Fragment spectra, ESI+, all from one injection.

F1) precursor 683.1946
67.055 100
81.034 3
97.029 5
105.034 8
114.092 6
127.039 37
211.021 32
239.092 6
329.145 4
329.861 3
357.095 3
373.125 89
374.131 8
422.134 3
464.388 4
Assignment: Fragments with one fitting formula: 127.039 C6H7O3+, 114.092 C6H12NO+, 67.055 C5H7+. No formula scored well. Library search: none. RT 3.1 min.

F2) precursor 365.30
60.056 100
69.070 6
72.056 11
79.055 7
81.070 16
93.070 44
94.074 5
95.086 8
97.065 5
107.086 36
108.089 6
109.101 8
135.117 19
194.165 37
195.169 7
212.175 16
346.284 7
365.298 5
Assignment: Best ion formula, uncertain: C21H38N3O2+. What was isolated is the M+1 isotope of that ion. Estimated probability 0.76. RT 3.1 min.

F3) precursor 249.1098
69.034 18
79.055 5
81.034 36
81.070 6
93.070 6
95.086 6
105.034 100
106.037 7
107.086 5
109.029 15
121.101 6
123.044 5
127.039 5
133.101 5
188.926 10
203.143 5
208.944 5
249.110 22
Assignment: Fragments with one fitting formula: 109.029 C6H5O2+, 95.086 C7H11+, 93.070 C7H9+, 81.070 C6H9+, 81.034 C5H5O+, 79.055 C6H7+, 69.034 C4H5O+. No formula scored well. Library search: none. RT 3.0 min.

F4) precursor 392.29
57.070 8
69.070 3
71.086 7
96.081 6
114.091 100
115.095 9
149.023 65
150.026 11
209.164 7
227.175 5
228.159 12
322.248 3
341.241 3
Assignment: Fragments with one fitting formula: 114.091 C6H12NO+, 96.081 C6H10N+, 71.086 C5H11+, 57.070 C4H9+. No formula scored well. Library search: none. RT 2.9 min.

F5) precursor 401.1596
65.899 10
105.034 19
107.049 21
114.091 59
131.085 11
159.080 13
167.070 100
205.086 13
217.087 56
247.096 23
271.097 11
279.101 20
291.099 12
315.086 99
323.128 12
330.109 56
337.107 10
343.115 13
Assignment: Fragments with one fitting formula: 131.085 C10H11+, 114.091 C6H12NO+, 107.049 C7H7O+. No formula scored well. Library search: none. RT 2.9 min.

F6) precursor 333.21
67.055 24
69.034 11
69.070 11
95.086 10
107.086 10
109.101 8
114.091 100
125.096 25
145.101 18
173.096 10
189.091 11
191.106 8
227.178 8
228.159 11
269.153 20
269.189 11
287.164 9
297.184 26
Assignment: Fragments with one fitting formula: 145.101 C11H13+, 125.096 C8H13O+, 114.091 C6H12NO+, 109.101 C8H13+, 107.086 C8H11+, 95.086 C7H11+, 69.070 C5H9+, 69.034 C4H5O+, 67.055 C5H7+. No formula scored well. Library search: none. RT 2.9 min.

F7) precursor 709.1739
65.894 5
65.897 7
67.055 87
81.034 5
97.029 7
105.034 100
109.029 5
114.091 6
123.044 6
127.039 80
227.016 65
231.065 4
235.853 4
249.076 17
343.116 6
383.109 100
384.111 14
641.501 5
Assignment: Fragments with one fitting formula: 127.039 C6H7O3+, 109.029 C6H5O2+, 97.029 C5H5O2+, 67.055 C5H7+. No formula scored well. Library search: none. RT 3.1 min.

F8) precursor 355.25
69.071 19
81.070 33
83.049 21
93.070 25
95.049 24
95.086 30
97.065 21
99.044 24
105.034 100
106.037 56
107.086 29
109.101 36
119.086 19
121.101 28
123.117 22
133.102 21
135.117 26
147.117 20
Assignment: Fragments with one fitting formula: 147.117 C11H15+, 119.086 C9H11+, 109.101 C8H13+, 107.086 C8H11+, 99.044 C5H7O2+, 97.065 C6H9O+, 95.086 C7H11+, 95.049 C6H7O+, 93.070 C7H9+, 83.049 C5H7O+, 81.070 C6H9+, 69.071 C5H9+. No formula scored well. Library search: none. RT 3.0 min.

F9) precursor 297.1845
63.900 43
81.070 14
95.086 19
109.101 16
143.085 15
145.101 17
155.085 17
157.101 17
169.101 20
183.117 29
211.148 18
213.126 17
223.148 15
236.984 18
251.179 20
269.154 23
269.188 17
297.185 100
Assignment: Fragments with one fitting formula: 169.101 C13H13+, 155.085 C12H11+, 143.085 C11H11+, 109.101 C8H13+, 95.086 C7H11+, 81.070 C6H9+. No formula scored well. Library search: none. RT 2.9 min.

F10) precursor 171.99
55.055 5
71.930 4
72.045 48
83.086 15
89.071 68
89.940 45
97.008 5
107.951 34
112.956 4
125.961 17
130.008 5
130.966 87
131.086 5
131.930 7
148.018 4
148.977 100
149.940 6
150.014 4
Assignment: Reads as inorganic or metal-containing ion. Estimated probability 0.80. RT 3.0 min.

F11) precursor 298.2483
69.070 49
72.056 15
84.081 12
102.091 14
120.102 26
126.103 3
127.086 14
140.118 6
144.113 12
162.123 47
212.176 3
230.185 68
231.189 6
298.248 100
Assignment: Fragments with one fitting formula: 127.086 C6H11N2O+, 120.102 C5H14NO2+, 102.091 C5H12NO+, 84.081 C5H10N+, 72.056 C2H6N3+, 69.070 C5H9+. Often a marker: 84.081 (lysine or pipecolate immonium); isomers are possible. No formula scored well. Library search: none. RT 2.9 min.

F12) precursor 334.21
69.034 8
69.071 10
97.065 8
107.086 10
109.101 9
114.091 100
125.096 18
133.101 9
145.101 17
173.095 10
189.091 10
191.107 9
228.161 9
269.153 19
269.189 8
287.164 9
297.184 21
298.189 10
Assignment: Fragments with one fitting formula: 125.096 C8H13O+, 114.091 C6H12NO+, 109.101 C8H13+, 107.086 C8H11+, 97.065 C6H9O+, 69.071 C5H9+, 69.034 C4H5O+. No formula scored well. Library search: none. RT 2.9 min.

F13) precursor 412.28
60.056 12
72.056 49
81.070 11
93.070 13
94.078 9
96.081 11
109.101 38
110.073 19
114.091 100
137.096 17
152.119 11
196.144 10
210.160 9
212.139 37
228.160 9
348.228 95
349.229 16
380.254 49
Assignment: Fragments with one fitting formula: 114.091 C6H12NO+, 109.101 C8H13+, 96.081 C6H10N+, 93.070 C7H9+, 81.070 C6H9+, 72.056 C2H6N3+. No formula scored well. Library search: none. RT 3.1 min.

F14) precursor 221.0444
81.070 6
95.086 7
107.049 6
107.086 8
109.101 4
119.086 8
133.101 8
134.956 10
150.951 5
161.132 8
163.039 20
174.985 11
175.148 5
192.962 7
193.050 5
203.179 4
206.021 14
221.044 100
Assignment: Fragments with one fitting formula: 107.049 C7H7O+. No formula scored well. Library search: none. RT 2.9 min.

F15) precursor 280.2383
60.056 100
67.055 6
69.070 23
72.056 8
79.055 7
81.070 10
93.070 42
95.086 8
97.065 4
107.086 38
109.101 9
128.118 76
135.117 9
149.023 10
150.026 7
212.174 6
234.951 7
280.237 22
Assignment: Fragments with one fitting formula: 128.118 C6H14N3+, 109.101 C8H13+, 107.086 C8H11+, 95.086 C7H11+, 93.070 C7H9+, 81.070 C6H9+, 79.055 C6H7+, 72.056 C2H6N3+, 69.070 C5H9+, 67.055 C5H7+. No formula scored well. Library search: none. RT 3.1 min.

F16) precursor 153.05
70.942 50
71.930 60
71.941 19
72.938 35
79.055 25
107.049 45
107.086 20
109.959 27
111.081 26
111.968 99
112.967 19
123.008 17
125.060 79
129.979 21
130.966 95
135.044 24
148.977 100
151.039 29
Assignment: Fragments with one fitting formula: 79.055 C6H7+. No formula scored well. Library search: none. RT 2.9 min.

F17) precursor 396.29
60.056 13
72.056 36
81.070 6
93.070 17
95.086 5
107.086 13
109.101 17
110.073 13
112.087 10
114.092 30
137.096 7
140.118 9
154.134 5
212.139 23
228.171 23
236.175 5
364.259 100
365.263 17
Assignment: Fragments with one fitting formula: 140.118 C7H14N3+, 137.096 C9H13O+, 114.092 C6H12NO+, 112.087 C5H10N3+, 109.101 C8H13+, 107.086 C8H11+, 95.086 C7H11+, 93.070 C7H9+, 81.070 C6H9+, 72.056 C2H6N3+. No formula scored well. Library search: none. RT 3.0 min.

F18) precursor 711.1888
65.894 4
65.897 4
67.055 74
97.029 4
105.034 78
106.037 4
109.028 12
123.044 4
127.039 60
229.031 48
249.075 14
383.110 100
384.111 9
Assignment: Fragments with one fitting formula: 127.039 C6H7O3+, 109.028 C6H5O2+, 67.055 C5H7+. No formula scored well. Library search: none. RT 2.9 min.

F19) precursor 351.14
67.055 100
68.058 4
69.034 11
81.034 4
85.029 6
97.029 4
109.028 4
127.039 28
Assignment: Fragments with one fitting formula: 127.039 C6H7O3+, 85.029 C4H5O2+, 69.034 C4H5O+, 67.055 C5H7+. No formula scored well. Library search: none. RT 3.0 min.

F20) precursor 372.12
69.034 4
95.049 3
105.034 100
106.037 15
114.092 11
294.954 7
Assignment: Fragments with one fitting formula: 114.092 C6H12NO+. No formula scored well. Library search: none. RT 3.1 min.

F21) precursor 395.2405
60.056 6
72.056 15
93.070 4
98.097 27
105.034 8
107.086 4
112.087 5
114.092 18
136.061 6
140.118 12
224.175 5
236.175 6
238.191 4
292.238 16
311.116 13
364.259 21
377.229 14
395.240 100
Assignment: Fragments with one fitting formula: 140.118 C7H14N3+, 114.092 C6H12NO+, 112.087 C5H10N3+, 107.086 C8H11+, 98.097 C6H12N+, 93.070 C7H9+, 72.056 C2H6N3+. No formula scored well. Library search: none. RT 3.0 min.

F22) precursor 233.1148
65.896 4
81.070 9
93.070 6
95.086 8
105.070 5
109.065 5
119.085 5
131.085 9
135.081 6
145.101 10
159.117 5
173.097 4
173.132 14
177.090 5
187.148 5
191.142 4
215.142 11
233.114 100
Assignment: Fragments with one fitting formula: 135.081 C9H11O+, 119.085 C9H11+, 109.065 C7H9O+, 105.070 C8H9+, 95.086 C7H11+, 93.070 C7H9+, 81.070 C6H9+. No formula scored well. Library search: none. RT 2.9 min.

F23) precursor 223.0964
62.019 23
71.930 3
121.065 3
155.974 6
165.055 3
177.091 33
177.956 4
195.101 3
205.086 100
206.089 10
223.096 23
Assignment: No formula scored well. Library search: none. RT 2.8 min.

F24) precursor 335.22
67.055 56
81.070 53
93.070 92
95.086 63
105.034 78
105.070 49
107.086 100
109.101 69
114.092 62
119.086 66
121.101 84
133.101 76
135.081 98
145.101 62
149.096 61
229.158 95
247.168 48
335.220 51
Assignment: Fragments with one fitting formula: 149.096 C10H13O+, 145.101 C11H13+, 135.081 C9H11O+, 119.086 C9H11+, 114.092 C6H12NO+, 109.101 C8H13+, 107.086 C8H11+, 105.070 C8H9+, 95.086 C7H11+, 93.070 C7H9+, 81.070 C6H9+, 67.055 C5H7+. No formula scored well. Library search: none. RT 3.0 min.

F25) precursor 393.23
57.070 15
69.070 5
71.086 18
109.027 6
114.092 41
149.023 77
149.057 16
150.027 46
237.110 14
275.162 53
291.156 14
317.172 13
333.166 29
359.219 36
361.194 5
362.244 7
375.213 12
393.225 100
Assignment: Fragments with one fitting formula: 114.092 C6H12NO+, 71.086 C5H11+, 69.070 C5H9+, 57.070 C4H9+. No formula scored well. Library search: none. RT 2.9 min.

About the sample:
Species: Euphorbiaceae
Acquired on: Q-Exactive Plus
Preparation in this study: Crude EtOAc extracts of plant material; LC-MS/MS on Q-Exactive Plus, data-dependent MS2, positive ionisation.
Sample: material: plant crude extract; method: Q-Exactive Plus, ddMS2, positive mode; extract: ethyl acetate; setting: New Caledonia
Study: New Caledonian Euphorbiaceae part2
MassIVE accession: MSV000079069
